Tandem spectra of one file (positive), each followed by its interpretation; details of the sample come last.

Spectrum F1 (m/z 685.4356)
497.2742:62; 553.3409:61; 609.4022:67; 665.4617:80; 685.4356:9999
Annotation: Tentative composition C42H63NaO4P+. This ion alone may not settle the call. RT = 654 s

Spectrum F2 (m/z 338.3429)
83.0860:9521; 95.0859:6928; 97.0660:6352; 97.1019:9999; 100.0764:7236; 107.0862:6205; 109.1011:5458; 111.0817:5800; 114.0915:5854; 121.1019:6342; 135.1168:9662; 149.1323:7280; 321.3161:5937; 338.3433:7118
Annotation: Losses from the precursor: NH3 to 321.3161. C22H44NO+; most likely C22H43NO as [M+H]+. No structure assigned. Class: Fatty Acyls. Estimated probability 0.96. RT = 549 s

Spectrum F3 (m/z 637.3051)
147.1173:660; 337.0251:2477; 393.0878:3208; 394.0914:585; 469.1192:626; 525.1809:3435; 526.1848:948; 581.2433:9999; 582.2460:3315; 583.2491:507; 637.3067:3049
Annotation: Losses from the precursor: C4H8 to 581.2433. Tentative composition C33H51O8P2+. RT = 487 s

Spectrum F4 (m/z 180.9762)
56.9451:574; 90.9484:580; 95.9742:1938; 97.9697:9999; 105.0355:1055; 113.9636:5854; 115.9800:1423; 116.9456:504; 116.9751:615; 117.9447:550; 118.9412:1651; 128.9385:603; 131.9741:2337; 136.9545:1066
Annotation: Reads as inorganic or metal-containing ion. Estimated probability 0.80. RT = 734 s

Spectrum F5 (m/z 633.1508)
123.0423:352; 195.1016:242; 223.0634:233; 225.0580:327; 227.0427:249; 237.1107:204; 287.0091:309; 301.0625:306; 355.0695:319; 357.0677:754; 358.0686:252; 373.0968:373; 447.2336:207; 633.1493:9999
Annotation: Reads as siloxane background ion. This scan alone may not settle the call. Estimated probability 0.93. RT = 529 s

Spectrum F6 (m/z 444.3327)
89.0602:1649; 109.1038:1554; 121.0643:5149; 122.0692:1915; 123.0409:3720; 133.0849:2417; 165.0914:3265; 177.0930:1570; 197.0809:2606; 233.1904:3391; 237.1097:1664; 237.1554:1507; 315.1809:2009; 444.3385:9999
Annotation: The ion is C24H46NO6+. This scan alone may not settle the call. RT = 626 s

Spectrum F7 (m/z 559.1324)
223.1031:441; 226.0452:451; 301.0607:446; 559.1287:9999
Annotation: Reads as siloxane background ion. This scan alone may not settle the call. Estimated probability 0.93. RT = 496 s

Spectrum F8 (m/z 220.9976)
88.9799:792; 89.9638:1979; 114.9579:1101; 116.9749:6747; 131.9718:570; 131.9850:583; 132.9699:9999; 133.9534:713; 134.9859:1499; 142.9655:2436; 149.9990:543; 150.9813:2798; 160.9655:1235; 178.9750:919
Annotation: Reads as inorganic or metal-containing ion. Estimated probability 0.80. RT = 742 s

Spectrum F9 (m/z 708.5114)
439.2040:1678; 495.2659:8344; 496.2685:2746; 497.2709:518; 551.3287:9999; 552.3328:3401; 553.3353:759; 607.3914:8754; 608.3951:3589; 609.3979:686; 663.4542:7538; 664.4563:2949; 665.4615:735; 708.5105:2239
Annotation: Losses from the precursor: C2H7N to 663.4542. Tentative formulas, best first: C46H66N3O3+, score 0.08. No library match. RT = 655 s

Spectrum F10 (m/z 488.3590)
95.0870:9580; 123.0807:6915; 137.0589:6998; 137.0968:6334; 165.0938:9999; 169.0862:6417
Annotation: Tentative composition C26H50NO7+. This scan alone may not settle the call. RT = 627 s

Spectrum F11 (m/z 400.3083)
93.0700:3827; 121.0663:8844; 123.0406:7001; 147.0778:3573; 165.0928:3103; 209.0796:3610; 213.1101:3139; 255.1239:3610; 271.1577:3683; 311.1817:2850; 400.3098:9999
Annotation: The ion is C22H42NO5+. This scan alone may not settle the call. RT = 706 s

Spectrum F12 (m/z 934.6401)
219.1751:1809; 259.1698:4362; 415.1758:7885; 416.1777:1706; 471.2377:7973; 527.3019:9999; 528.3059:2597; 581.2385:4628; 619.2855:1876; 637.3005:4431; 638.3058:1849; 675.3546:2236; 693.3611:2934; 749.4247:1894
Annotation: Tentative composition C56H88NO10+. This scan alone may not settle the call. RT = 565 s

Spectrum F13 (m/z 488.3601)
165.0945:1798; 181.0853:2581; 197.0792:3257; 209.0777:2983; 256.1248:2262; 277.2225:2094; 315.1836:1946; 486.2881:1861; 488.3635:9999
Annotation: The ion is C26H50NO7+. This scan alone may not settle the call. RT = 649 s

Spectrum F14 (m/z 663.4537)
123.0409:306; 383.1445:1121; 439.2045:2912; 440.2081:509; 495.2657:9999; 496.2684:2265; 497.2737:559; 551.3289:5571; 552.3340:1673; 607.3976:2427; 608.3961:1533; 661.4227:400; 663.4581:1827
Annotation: The ion is C42H64O4P+. RT = 656 s

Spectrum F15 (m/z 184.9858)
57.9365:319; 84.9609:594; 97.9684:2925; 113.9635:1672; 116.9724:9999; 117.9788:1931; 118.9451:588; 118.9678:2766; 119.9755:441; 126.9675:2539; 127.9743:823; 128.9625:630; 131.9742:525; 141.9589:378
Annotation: Reads as inorganic or metal-containing ion. Estimated probability 0.80. RT = 733 s

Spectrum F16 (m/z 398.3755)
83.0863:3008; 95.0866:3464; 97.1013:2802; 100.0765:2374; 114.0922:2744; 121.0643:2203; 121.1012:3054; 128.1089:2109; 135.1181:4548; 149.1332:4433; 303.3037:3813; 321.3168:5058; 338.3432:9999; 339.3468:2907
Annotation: By mass alone: 149.1332 C11H17+, 121.1012 C9H13+, 114.0922 C6H12NO+, 100.0765 C5H10NO+, 97.1013 C7H13+, 83.0863 C6H11+. No formula scored well. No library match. RT = 549 s

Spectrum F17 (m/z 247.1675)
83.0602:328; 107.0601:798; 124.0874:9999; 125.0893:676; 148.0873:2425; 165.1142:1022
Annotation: Tentative composition C12H19N6+. Estimated probability 0.74. RT = 729 s

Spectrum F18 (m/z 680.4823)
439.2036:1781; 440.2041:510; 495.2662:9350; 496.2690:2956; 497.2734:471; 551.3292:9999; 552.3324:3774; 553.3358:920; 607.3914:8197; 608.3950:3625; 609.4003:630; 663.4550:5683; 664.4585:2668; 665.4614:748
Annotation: Losses from the precursor: NH3 to 663.4550. [M+NH4]+ of C42H63O4P, probably Tris(2,4-di-tert-butylphenyl)phosphate, CC(C)(C)c1ccc(OP(=O)(Oc2ccc(C(C)(C)C)cc2C(C)(C)C)Oc2ccc(C(C)(C)C)cc2C(C)(C)C)c(C(C)(C)C)c1. RT = 654 s

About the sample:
Organism or sample type: Homo sapiens
MS platform: maXis
Treatment: storage in fridge for 24 hours
Material: urine
Study: Urine Storage Study 5.16.22
Tags: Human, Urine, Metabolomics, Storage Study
